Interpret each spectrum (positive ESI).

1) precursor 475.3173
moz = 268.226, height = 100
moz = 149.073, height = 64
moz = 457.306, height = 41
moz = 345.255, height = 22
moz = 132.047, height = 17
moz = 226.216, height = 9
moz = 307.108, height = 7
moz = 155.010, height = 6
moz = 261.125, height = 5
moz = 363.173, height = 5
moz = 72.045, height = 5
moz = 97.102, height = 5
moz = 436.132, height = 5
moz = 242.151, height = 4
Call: Tentative composition C24H47N2O5S+. It comes off at 1283 s.
Candidates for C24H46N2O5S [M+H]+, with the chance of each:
  CCC(C)CCCCCCCCC(=O)N(CCC(=O)NCCS)C(=O)C(O)C(C)(C)CO (17%)
  something else (83%)
Peaks:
  268.226 C16H30NO2+
  226.216 C14H28NO+
  149.073 C5H13N2OS+
  132.047 C5H10NOS+
  97.102 C7H13+
  72.045 C3H6NO+

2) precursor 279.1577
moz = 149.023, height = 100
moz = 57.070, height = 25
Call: Tentatively Dibutyl phthalate, CCCCOC(=O)c1ccccc1C(=O)OCCCC or a related isomer (C16H22O4, [M+H]+). It comes off at 1280 s.
Candidates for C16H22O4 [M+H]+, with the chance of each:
  Dibutyl phthalate, CCCCOC(=O)c1ccccc1C(=O)OCCCC (55%)
  Diisobutyl phthalate, CC(C)COC(=O)c1ccccc1C(=O)OCC(C)C (11%)
  something else (34%)
Peaks:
  149.023 C8H5O3+
  57.070 C4H9+

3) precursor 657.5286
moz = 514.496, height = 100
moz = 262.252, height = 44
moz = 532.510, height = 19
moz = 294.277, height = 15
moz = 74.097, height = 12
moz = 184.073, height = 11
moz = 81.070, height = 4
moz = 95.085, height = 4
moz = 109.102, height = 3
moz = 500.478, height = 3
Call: Tentative composition C37H74N2O5P+. It comes off at 1289 s.
Candidates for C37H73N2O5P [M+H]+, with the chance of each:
  CCCCCCCCCC=CCCC=CC(O)C(COP(=O)(O)CCN)NC(=O)CCCCCCCCCCCCCCCC (in silico) (16%)
  something else (84%)
Peaks:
  514.496 C35H64NO+
  262.252 C18H32N+
  184.073 C5H15NO4P+
  81.070 C6H9+
  74.097 C4H12N+

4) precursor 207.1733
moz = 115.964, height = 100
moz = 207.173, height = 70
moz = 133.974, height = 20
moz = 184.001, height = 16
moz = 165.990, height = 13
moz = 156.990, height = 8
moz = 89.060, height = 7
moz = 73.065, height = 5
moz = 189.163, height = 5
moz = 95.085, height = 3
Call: Tentative composition C14H23O+. This spectrum alone may not be enough to confirm it. Much of the strong signal is not assigned to this ion. It comes off at 1299 s.

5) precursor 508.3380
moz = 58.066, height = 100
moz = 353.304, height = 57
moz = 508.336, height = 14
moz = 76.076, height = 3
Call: Tentative composition C25H51NO7P+. This ion alone may not settle the call. It comes off at 1305 s.
Peaks:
  508.336 precursor
  353.304 C22H41O3+
  58.066 C3H8N+

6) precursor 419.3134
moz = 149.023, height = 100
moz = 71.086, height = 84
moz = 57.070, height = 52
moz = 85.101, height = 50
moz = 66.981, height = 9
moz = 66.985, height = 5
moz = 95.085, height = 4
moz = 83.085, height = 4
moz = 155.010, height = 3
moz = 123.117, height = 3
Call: Fragments with one fitting formula: 85.101 C6H13+, 71.086 C5H11+. No formula scored well. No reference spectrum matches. It comes off at 1306 s.

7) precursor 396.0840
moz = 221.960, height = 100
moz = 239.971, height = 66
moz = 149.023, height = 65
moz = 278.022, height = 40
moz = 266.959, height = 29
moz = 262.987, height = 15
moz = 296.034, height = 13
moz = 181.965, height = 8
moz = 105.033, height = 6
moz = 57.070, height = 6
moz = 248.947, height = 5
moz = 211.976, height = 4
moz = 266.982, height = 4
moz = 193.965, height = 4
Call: Likely inorganic or metal-containing ion. It comes off at 1286 s.

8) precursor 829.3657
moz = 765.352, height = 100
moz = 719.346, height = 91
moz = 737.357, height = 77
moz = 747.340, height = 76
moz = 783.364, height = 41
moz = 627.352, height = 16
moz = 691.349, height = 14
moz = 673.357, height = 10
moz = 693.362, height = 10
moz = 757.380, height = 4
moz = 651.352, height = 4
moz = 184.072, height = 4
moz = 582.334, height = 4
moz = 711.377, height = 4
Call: Mass differences fit CH2O2 to 783.364, CH2O2 + H2O to 765.352. No formula scored well. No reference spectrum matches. It comes off at 1300 s.

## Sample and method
Organism or sample type: Polaribacter porphyrae
MS platform: Q Exactive Plus
Preparation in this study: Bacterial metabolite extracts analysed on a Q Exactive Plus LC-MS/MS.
Setting: Wadden Sea isolate
Material: bacterial metabolite extract
Dataset: microbeMASST submission MPI Bremen
Tags: Bacteria, Metabolite extract
